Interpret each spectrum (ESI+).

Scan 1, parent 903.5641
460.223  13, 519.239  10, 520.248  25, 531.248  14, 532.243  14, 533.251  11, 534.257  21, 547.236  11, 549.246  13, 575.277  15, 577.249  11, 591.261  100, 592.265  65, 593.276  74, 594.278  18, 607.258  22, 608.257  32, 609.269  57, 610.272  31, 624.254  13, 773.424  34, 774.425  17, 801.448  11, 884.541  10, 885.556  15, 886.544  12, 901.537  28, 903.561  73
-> Ion C55H75N4O7+, likely [M+H]+ of C55H74N4O7; structure open. Estimated probability 0.83. Elutes at 10.0 min.
Peak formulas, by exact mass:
- 460.223 C27H30N3O4+
- 520.248 C34H34NO4+
- 531.248 C31H35N2O6+
- 532.243 C30H34N3O6+
- 533.251 C32H37O7+
- 534.257 C30H36N3O6+
- 547.236 C33H31N4O4+
- 549.246 C30H35N3O7+•
- 591.261 C35H35N4O5+
- 592.265 C35H36N4O5+•
- 593.276 C35H37N4O5+
- 607.258 C35H35N4O6+
- 609.269 C35H37N4O6+
- 773.424 C47H57N4O6+ (C8H18O lost)
- 774.425 C48H58N2O7+•
- 801.448 C50H61N2O7+ (C5H14N2 lost)
- 884.541 C55H72N4O6+•
- 885.556 C55H73N4O6+ (H2O lost)
- 903.561 C55H75N4O7+ (precursor)

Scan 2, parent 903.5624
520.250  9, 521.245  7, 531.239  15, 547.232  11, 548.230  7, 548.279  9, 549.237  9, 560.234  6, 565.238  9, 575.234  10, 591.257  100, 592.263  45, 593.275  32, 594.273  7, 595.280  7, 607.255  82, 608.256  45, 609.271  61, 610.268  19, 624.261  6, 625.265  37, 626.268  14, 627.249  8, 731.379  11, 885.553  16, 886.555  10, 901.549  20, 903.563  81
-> Ion C55H75N4O7+, likely [M+H]+ of C55H74N4O7; structure open. Estimated probability 0.84. Elutes at 10.1 min.
Chance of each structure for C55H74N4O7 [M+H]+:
- C=Cc1c(C)c2cc3nc(c4c5nc(cc6[nH]c(cc1[nH]2)c(C)c6CC)C(C)=C5C(=O)OC4(O)C(=O)OC)C(CCC(=O)OCC=C(C)CCCC(C)CCCC(C)CCCC(C)C)C3C: 0.09
- CCC1=C(C)C2=NC1=CC1=C(C)C3=C(O)C(O)(C(=O)OC)C(=C4NC(=CC5=NC(=C2)C(C(C)=O)=C5C)C(C)C4CCC(=O)OCC=C(C)CCCC(C)CCCC(C)CCCC(C)C)C3=N1: 0.06
- something else: 0.85
Peak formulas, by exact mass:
- 520.250 C34H34NO4+
- 521.245 C33H33N2O4+
- 547.232 C33H31N4O4+
- 548.279 C36H38NO4+
- 549.237 C34H33N2O5+
- 591.257 C35H35N4O5+
- 593.275 C35H37N4O5+
- 607.255 C35H35N4O6+
- 609.271 C35H37N4O6+
- 610.268 C36H38N2O7+•
- 625.265 C35H37N4O7+
- 731.379 C44H51N4O6+ (C11H24O lost)
- 885.553 C55H73N4O6+ (H2O lost)
- 903.563 C55H75N4O7+ (precursor)

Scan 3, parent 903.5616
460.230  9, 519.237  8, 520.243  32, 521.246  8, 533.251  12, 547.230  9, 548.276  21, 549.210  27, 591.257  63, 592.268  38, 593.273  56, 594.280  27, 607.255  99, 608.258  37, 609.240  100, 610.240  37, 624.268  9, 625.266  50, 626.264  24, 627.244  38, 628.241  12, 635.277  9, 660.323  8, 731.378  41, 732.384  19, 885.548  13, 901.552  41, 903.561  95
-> Ion C55H75N4O7+, likely [M+H]+ of C55H74N4O7; structure open. Estimated probability 0.80. Elutes at 10.1 min.
Chance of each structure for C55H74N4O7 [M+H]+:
- C=Cc1c(C)c2cc3nc(c4c5nc(cc6[nH]c(cc1[nH]2)c(C)c6CC)C(C)=C5C(=O)OC4(O)C(=O)OC)C(CCC(=O)OCC=C(C)CCCC(C)CCCC(C)CCCC(C)C)C3C: 0.09
- CCC1=C(C)C2=NC1=CC1=C(C)C3=C(O)C(O)(C(=O)OC)C(=C4NC(=CC5=NC(=C2)C(C(C)=O)=C5C)C(C)C4CCC(=O)OCC=C(C)CCCC(C)CCCC(C)CCCC(C)C)C3=N1: 0.06
- something else: 0.85
Peak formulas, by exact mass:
- 520.243 C29H34N3O6+
- 533.251 C32H37O7+
- 549.210 C32H29N4O5+
- 591.257 C35H35N4O5+
- 592.268 C37H38NO6+
- 593.273 C35H37N4O5+
- 607.255 C35H35N4O6+
- 610.240 C34H34N4O7+•
- 624.268 C36H38N3O7+
- 625.266 C35H37N4O7+
- 635.277 C38H39N2O7+
- 731.378 C44H51N4O6+ (C11H24O lost)
- 885.548 C55H73N4O6+ (H2O lost)
- 903.561 C55H75N4O7+ (precursor)

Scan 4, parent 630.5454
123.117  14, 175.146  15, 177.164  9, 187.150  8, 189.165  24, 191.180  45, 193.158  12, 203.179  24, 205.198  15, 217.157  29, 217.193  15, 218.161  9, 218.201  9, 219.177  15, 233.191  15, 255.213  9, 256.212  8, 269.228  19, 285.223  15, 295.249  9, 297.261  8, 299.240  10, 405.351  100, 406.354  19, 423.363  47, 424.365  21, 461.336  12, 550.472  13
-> Fragments with one fitting formula: 123.117 C9H15+. Elutes at 10.2 min.

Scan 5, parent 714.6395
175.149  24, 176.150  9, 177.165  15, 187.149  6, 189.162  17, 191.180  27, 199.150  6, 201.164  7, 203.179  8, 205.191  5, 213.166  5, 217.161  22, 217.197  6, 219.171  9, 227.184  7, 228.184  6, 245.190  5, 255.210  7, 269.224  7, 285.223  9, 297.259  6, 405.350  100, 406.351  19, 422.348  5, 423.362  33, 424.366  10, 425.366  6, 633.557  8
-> Tentative composition C46H84NO4+. A better scan would help confirm this. Much of the strong signal is not assigned to this ion. Elutes at 10.2 min.

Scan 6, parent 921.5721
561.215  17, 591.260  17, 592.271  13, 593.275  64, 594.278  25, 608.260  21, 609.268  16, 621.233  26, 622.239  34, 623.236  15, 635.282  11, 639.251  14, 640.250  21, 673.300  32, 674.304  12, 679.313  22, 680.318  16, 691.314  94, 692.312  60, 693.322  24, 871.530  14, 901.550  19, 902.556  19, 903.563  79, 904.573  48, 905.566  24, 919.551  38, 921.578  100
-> Tentative composition C55H77N4O8+. Estimated probability 0.57. Elutes at 10.2 min.
Peak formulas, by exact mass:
- 561.215 C35H31NO6+•
- 591.260 C35H35N4O5+
- 592.271 C37H38NO6+
- 593.275 C35H37N4O5+
- 608.260 C35H36N4O6+•
- 609.268 C35H37N4O6+
- 621.233 C37H35NO8+•
- 622.239 C35H34N4O7+•
- 623.236 C36H35N2O8+
- 640.250 C35H36N4O8+•
- 679.313 C39H43N4O7+
- 680.318 C41H46NO8+
- 691.314 C42H45NO8+•
- 902.556 C55H74N4O7+•
- 903.563 C55H75N4O7+ (H2O lost)
- 904.573 C55H76N4O7+•
- 921.578 C55H77N4O8+ (precursor)

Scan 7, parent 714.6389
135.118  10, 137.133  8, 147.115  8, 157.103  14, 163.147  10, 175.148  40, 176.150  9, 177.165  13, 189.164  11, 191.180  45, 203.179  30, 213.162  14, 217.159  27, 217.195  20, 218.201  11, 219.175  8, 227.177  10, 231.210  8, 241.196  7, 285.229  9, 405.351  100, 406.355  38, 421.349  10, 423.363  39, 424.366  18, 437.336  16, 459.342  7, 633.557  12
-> Tentative composition C46H84NO4+. A better scan would help confirm this. Elutes at 10.2 min.

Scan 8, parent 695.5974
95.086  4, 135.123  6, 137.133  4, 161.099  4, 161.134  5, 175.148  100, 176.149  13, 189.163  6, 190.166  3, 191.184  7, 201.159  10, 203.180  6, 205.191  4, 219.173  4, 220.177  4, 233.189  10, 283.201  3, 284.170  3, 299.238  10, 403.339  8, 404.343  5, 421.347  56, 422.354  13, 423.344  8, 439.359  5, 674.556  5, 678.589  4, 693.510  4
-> Tentative composition C46H79O4+. Estimated probability 0.81. Elutes at 10.2 min.
Peak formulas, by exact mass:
- 175.148 C13H19+
- 189.163 C14H21+
- 203.180 C15H23+
- 219.173 C15H23O+
- 299.238 C21H31O+
- 421.347 C30H45O+
- 422.354 C30H46O+•

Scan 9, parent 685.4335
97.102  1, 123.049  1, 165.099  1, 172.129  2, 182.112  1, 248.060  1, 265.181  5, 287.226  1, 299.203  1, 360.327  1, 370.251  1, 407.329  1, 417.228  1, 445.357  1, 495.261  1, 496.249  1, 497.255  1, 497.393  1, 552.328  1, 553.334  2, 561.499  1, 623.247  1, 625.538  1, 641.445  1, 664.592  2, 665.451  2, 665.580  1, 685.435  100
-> Tentative composition C42H63NaO4P+. Another ion of the same compound would help confirm this. Elutes at 10.3 min.

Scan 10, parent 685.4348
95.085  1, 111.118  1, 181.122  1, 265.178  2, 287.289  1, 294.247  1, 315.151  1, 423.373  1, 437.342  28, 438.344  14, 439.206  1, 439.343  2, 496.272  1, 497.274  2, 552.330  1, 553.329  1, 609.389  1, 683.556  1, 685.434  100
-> Tentative composition C42H63NaO4P+. Another ion of the same compound would help confirm this. Elutes at 10.3 min.

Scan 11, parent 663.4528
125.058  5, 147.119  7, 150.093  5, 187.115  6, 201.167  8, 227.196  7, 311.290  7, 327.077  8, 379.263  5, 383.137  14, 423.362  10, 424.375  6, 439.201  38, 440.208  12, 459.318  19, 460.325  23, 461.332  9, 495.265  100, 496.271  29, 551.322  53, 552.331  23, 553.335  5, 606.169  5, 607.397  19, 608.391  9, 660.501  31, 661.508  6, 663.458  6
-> Likely Tris(2,4-di-tert-butylphenyl)phosphate, CC(C)(C)c1ccc(OP(=O)(Oc2ccc(C(C)(C)C)cc2C(C)(C)C)Oc2ccc(C(C)(C)C)cc2C(C)(C)C)c(C(C)(C)C)c1 (C42H63O4P, [M+H]+). Estimated probability 0.79. Elutes at 10.3 min.
Chance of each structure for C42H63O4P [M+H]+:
- Tris(2,4-di-tert-butylphenyl)phosphate, CC(C)(C)c1ccc(OP(=O)(Oc2ccc(C(C)(C)C)cc2C(C)(C)C)Oc2ccc(C(C)(C)C)cc2C(C)(C)C)c(C(C)(C)C)c1: 0.79
- something else: 0.21
Peak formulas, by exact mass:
- 327.077 C18H16O4P+
- 423.362 C30H47O+
- 439.201 C26H32O4P+
- 495.265 C30H40O4P+ (C12H24 lost)
- 663.458 C42H64O4P+ (precursor)

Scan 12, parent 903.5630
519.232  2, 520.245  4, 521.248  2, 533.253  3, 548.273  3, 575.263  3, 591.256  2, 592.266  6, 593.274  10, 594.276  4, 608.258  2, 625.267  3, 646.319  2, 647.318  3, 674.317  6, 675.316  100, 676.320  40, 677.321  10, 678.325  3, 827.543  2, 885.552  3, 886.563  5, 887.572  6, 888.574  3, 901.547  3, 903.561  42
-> Ion C55H75N4O7+, likely [M+H]+ of C55H74N4O7; structure open. A better scan would help confirm this. Estimated probability 0.77. Elutes at 10.3 min.
Chance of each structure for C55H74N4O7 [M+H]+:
- CCC1=C(C)C2=NC1=CC1=C(C)C3=C(O)C(O)(C(=O)OC)C(=C4NC(=CC5=NC(=C2)C(C(C)=O)=C5C)C(C)C4CCC(=O)OCC=C(C)CCCC(C)CCCC(C)CCCC(C)C)C3=N1: 0.05
- C=Cc1c(C)c2cc3nc(c4c5nc(cc6[nH]c(cc1[nH]2)c(C)c6CC)C(C)=C5C(=O)OC4(O)C(=O)OC)C(CCC(=O)OCC=C(C)CCCC(C)CCCC(C)CCCC(C)C)C3C: 0.05
- something else: 0.90
Peak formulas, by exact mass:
- 592.266 C37H38NO6+
- 593.274 C35H37N4O5+
- 675.316 C40H43N4O6+
- 903.561 C55H75N4O7+ (precursor)

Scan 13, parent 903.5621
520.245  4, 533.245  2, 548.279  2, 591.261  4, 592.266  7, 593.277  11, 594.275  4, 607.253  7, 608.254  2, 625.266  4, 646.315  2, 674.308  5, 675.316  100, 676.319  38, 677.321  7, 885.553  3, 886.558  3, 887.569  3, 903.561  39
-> Ion C55H75N4O7+, likely [M+H]+ of C55H74N4O7; structure open. A better scan would help confirm this. Estimated probability 0.77. Elutes at 10.4 min.
Chance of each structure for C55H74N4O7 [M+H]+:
- CCC1=C(C)C2=NC1=CC1=C(C)C3=C(O)C(O)(C(=O)OC)C(=C4NC(=CC5=NC(=C2)C(C(C)=O)=C5C)C(C)C4CCC(=O)OCC=C(C)CCCC(C)CCCC(C)CCCC(C)C)C3=N1: 0.05
- C=Cc1c(C)c2cc3nc(c4c5nc(cc6[nH]c(cc1[nH]2)c(C)c6CC)C(C)=C5C(=O)OC4(O)C(=O)OC)C(CCC(=O)OCC=C(C)CCCC(C)CCCC(C)CCCC(C)C)C3C: 0.05
- something else: 0.90
Peak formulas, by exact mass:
- 592.266 C37H38NO6+
- 593.277 C35H37N4O5+
- 607.253 C35H35N4O6+
- 625.266 C35H37N4O7+
- 674.308 C42H44NO7+
- 675.316 C40H43N4O6+
- 903.561 C55H75N4O7+ (precursor)

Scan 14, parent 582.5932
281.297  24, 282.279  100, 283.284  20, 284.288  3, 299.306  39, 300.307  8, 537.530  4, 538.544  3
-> Ion C36H76N3O2+, likely [M+NH4]+ of C36H72N2O2; structure open. Estimated probability 0.70. Elutes at 10.4 min.
Chance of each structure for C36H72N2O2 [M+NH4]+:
- N-[2-(hexadecanoylamino)ethyl]octadecanamide, CCCCCCCCCCCCCCCCCC(=O)NCCNC(=O)CCCCCCCCCCCCCCC: 0.48
- something else: 0.52
Peak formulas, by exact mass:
- 282.279 C18H36NO+
- 299.306 C18H39N2O+

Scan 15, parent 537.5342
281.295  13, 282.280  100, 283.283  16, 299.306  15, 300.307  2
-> Tentatively N-[2-(hexadecanoylamino)ethyl]hexadecanamide, CCCCCCCCCCCCCCCC(=O)NCCNC(=O)CCCCCCCCCCCCCCC or a related isomer (C34H68N2O2, [M+H]+). Estimated probability 0.68. Elutes at 10.4 min.
Chance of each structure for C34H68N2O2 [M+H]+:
- N-[2-(hexadecanoylamino)ethyl]hexadecanamide, CCCCCCCCCCCCCCCC(=O)NCCNC(=O)CCCCCCCCCCCCCCC: 0.68
- something else: 0.32
Peak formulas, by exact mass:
- 281.295 C18H37N2+
- 282.280 C18H36NO+
- 299.306 C18H39N2O+

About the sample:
Species: Atta texana
Instrument: maXis
Study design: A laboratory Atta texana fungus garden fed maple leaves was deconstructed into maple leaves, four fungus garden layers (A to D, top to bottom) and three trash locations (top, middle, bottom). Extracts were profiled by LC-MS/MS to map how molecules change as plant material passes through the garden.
Sample metadata: material: fungus garden; setting: fungus garden layer D; method: C18 reversed phase LC, maXis Q-TOF, ESI positive; extract: dichloromethane-methanol (2:1)
Project: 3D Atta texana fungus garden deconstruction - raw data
Tags: Atta texana, Fungus-growing Atta texana
Repository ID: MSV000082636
